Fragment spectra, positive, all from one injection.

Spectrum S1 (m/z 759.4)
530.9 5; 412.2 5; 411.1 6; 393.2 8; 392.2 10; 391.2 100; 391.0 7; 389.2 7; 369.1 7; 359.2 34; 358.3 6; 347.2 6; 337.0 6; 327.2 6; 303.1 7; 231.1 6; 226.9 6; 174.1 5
Best ion formula, uncertain: C40H64NaO12+. Confidence 0.90. Retention time: 3.2 min.

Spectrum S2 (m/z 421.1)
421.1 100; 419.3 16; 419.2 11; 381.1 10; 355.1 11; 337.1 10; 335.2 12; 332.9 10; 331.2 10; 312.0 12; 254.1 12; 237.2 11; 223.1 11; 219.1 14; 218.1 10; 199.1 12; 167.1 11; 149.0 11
Composition C24H18N2NaO4+; not identified further. Another ion of the same compound would help confirm this. Retention time: 4.5 min.

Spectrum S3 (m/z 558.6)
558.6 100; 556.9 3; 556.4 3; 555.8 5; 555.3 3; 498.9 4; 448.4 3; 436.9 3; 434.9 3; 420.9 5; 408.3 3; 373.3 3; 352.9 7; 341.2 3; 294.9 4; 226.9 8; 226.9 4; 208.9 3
Best ion formula, uncertain: C36H73NNaO+. Another ion of the same compound would help confirm this. Retention time: 12.0 min.

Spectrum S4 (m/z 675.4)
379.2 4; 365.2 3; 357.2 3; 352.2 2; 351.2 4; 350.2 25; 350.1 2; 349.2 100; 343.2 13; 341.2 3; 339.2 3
Best ion formula, uncertain: C36H60NaO10+. Confidence 0.60. Retention time: 5.8 min.

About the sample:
Organism or sample type: Cyanobacteria
Instrument: maXis
Preparation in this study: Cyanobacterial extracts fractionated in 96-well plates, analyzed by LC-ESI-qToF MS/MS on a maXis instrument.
Sample: method: LC-ESI-qToF MS/MS, maXis
Title: Cyanobacteria
